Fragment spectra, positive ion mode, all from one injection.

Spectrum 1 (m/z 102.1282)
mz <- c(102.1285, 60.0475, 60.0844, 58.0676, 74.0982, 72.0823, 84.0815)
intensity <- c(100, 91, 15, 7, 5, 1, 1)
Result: Best ion formula, uncertain: C6H16N+. Observed at 2.3 min.

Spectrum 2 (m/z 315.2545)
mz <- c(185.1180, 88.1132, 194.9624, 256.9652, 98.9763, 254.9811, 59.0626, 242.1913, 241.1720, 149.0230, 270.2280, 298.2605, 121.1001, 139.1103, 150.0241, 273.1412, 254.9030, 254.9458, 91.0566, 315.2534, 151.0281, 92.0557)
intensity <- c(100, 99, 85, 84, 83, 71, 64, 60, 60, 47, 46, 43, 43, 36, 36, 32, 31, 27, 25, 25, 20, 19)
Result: Best ion formula, uncertain: C18H35O4+. A better scan would help confirm this. Observed at 2.4 min.

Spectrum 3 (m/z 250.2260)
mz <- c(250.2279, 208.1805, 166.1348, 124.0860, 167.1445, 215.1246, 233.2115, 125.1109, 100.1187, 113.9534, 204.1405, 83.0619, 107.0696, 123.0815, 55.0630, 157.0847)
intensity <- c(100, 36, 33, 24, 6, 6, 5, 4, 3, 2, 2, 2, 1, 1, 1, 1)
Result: Mass differences fit C3H6 to 208.1805. Observed at 2.4 min.

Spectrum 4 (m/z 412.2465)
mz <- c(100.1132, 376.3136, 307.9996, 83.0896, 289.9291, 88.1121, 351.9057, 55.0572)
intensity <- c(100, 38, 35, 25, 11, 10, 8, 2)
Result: Low-mass fragments fit 100.1132 C6H14N+, 88.1121 C5H14N+. Observed at 2.4 min.

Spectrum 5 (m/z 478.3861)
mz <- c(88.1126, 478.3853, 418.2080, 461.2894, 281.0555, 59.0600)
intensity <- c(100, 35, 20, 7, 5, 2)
ann <- c("C5H14N+", "C29H52NO4+ (precursor)", NA, NA, NA, NA)
Result: Best ion formula, uncertain: C29H52NO4+. A better scan would help confirm this. (p = 0.78). Observed at 2.4 min.

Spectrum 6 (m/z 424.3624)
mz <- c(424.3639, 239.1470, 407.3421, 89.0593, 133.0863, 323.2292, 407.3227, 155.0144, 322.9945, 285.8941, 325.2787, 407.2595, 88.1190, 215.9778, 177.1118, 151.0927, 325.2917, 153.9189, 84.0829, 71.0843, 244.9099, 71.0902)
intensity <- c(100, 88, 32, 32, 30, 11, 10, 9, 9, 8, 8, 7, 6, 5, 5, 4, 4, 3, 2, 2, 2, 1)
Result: Best ion formula, uncertain: C22H50NO6+. The call may need more than this one scan. Observed at 2.4 min.

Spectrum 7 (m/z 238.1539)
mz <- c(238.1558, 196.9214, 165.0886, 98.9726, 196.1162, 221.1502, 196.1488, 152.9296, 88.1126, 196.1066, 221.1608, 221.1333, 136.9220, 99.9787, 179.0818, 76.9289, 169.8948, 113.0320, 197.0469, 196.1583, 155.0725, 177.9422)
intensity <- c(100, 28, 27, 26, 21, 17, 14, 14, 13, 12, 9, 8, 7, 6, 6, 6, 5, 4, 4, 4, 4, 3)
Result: Mass differences fit C3H6 to 196.1066, C3H9N to 179.0818. Low-mass fragments fit 88.1126 C5H14N+. Observed at 2.5 min.

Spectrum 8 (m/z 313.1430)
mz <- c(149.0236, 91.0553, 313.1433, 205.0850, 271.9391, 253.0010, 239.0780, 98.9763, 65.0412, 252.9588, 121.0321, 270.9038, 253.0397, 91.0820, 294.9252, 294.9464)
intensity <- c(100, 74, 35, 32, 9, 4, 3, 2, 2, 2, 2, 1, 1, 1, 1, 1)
ann <- c("C8H5O3+", "C7H7+", "C19H21O4+ (precursor)", "C12H13O3+", NA, NA, NA, NA, NA, NA, NA, NA, NA, NA, NA, NA)
Result: Likely Benzyl butyl phthalate, CCCCOC(=O)c1ccccc1C(=O)OCc1ccccc1 or a close isomer (C19H20O4, [M+H]+). Class: Benzene and substituted derivatives. (p = 0.81). Observed at 2.5 min.
Possible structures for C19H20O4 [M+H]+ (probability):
0.45 Benzyl butyl phthalate, CCCCOC(=O)c1ccccc1C(=O)OCc1ccccc1
0.55 something else

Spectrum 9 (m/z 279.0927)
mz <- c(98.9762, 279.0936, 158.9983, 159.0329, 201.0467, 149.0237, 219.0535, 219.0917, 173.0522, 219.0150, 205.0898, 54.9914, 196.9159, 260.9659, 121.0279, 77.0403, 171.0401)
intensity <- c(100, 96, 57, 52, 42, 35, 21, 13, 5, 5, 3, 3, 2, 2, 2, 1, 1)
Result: Ion formula C18H16OP+; adduct and structure open. Observed at 2.5 min.

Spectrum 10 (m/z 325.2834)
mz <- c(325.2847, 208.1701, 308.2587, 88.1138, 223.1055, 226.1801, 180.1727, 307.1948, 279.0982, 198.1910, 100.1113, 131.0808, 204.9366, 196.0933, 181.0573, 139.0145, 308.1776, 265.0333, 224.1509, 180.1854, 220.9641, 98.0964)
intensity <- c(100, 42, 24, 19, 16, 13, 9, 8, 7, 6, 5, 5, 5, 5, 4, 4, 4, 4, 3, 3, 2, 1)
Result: Mass differences fit NH3 to 308.2587. Low-mass fragments fit 131.0808 C5H11N2O2+, 100.1113 C6H14N+. Observed at 2.5 min.

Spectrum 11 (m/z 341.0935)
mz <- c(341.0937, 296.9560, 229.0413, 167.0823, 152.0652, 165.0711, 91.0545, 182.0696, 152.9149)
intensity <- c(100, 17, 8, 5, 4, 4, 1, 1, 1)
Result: Likely formula C19H17O4P ([M+H]+, ion C19H18O4P+). Observed at 2.5 min.

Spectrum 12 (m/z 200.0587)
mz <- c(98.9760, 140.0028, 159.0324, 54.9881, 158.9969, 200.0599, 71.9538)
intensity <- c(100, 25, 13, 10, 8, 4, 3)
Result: Probably not a sample metabolite as such: calcium adduct ion, CaC7H14NO3+. (p = 0.58). Observed at 2.6 min.

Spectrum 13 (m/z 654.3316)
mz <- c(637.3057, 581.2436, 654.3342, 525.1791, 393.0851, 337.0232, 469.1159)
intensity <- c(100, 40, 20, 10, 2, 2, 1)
ann <- c("C33H51O8P2+ loss of NH3", "C29H43O8P2+ loss of C4H11N", "C33H54NO8P2+ (precursor)", "C25H35O8P2+", NA, NA, NA)
Result: Best ion formula, uncertain: C33H54NO8P2+. (p = 0.51). Observed at 2.6 min.
Possible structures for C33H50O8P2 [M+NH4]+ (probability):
0.38 CC(C)(C)c1ccc(OP2(=O)OCC3(CO2)COP(=O)(Oc2ccc(C(C)(C)C)cc2C(C)(C)C)OC3)c(C(C)(C)C)c1
0.62 something else

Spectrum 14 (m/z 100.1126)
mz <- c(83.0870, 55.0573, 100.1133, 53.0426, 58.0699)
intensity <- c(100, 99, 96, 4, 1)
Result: Ion formula C6H14N+; adduct and structure open. Observed at 2.6 min.

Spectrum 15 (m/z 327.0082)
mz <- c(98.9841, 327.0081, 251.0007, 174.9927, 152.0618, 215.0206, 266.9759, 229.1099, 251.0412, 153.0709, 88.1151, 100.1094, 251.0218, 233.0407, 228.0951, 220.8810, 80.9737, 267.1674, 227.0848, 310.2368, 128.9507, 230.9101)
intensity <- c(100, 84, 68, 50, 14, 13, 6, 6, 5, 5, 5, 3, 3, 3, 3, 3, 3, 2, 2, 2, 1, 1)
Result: Likely formula C9H18Cl3O4P ([M+H]+, ion C9H19Cl3O4P+). (p = 0.87). Observed at 2.6 min.
Possible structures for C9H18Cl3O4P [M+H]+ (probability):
0.15 Tris(1-chloro-2-propyl)phosphate, CC(CCl)OP(=O)(OC(C)CCl)OC(C)CCl
0.03 Tris(3-chloropropyl) phosphate, O=P(OCCCCl)(OCCCCl)OCCCCl
0.82 something else

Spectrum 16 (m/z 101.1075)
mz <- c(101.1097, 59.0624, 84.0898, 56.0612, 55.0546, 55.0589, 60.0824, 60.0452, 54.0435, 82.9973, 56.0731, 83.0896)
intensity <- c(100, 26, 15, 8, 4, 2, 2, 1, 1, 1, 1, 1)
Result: Low-mass fragments fit 55.0546 C4H7+. Observed at 2.6 min.

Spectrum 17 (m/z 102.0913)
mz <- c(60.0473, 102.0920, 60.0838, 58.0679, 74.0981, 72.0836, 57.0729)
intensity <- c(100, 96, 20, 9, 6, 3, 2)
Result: Best ion formula, uncertain: C5H12NO+. Observed at 2.6 min.

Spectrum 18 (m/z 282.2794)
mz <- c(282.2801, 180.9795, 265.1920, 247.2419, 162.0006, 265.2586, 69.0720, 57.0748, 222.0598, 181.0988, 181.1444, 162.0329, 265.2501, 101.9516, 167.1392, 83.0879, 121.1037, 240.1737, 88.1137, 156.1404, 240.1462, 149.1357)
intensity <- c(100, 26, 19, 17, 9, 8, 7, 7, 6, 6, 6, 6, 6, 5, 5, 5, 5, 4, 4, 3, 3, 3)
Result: Best ion formula, uncertain: C18H36NO+. Observed at 2.6 min.

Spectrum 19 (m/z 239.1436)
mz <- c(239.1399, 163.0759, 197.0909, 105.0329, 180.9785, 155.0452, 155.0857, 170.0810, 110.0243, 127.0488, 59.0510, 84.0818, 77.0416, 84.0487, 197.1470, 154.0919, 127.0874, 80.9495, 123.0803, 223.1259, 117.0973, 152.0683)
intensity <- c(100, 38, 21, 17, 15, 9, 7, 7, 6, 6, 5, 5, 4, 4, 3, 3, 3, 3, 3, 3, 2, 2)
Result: Low-mass fragments fit 155.0857 C12H11+. Observed at 2.7 min.

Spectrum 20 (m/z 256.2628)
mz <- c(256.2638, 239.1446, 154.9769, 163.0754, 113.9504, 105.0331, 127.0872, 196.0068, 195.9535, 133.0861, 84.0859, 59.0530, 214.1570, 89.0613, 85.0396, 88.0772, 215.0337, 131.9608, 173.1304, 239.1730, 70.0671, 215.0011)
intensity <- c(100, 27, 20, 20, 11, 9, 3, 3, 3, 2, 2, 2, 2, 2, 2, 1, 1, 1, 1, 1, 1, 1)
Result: Best ion formula, uncertain: C16H34NO+. Observed at 2.7 min.

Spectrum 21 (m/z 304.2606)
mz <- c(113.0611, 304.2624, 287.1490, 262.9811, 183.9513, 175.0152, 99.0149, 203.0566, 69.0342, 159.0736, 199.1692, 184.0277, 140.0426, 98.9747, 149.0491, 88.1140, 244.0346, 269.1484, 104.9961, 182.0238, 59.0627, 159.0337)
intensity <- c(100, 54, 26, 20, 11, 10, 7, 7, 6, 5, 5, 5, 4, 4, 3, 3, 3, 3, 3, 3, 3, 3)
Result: Ion formula C18H35NNaO+; adduct and structure open. Another ion of the same compound would help confirm this. Some main peaks are unassigned, so the spectrum may be mixed. Observed at 2.7 min.

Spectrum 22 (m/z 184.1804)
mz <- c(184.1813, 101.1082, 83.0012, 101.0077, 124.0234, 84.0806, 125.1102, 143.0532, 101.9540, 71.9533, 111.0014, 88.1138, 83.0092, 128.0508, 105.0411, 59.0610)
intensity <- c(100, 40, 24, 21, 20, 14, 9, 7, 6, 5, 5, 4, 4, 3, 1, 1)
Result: Best ion formula, uncertain: C10H22N3+. Another ion of the same compound would help confirm this. Observed at 2.7 min.

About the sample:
Run type: standard
Material: lipid standards
Method: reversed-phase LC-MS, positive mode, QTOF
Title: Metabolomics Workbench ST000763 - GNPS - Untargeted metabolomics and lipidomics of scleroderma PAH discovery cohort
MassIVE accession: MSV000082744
